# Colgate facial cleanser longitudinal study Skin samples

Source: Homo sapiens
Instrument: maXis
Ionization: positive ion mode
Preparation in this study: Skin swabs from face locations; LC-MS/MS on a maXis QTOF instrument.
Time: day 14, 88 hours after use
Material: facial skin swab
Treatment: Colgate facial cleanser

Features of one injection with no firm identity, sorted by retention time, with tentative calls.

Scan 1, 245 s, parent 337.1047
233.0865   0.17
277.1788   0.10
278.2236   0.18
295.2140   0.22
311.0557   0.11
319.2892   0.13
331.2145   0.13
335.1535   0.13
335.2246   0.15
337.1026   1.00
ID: Tentative composition C18H18NaO5+. This ion alone may not settle the call.

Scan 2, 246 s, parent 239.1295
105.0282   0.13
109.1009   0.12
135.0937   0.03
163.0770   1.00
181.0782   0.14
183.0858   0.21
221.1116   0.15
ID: Composition C13H19O4+; not identified further. This scan alone may not settle the call.

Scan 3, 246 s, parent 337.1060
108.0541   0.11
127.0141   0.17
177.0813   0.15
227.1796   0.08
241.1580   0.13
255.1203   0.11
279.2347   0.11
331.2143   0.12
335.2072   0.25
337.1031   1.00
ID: Tentative composition C18H18NaO5+. This ion alone may not settle the call.

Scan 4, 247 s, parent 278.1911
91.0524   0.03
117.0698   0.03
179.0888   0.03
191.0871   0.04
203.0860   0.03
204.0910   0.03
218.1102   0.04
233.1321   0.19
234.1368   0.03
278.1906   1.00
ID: Composition C20H24N+; not identified further. This scan alone may not settle the call. Confidence 0.98.
Peak assignments: 117.0698: C9H9+; 233.1321: C18H17+ loss of C2H7N; 278.1906: precursor

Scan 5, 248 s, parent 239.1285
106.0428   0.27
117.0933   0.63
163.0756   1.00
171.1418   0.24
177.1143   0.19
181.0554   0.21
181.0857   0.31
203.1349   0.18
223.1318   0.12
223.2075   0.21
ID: Composition C13H19O4+; not identified further. This scan alone may not settle the call.

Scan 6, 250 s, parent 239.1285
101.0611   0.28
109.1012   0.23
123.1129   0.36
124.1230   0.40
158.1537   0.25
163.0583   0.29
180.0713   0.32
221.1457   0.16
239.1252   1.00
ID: Tentative composition C13H19O4+. This scan alone may not settle the call.

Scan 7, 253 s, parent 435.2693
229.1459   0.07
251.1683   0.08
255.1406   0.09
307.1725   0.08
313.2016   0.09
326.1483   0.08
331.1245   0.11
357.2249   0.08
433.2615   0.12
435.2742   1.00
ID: Tentative composition C25H39O6+. This scan alone may not settle the call.

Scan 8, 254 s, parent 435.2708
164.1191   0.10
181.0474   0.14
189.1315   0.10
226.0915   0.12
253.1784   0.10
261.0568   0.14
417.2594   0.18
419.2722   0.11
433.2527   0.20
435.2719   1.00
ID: Tentative composition C25H39O6+. This scan alone may not settle the call.
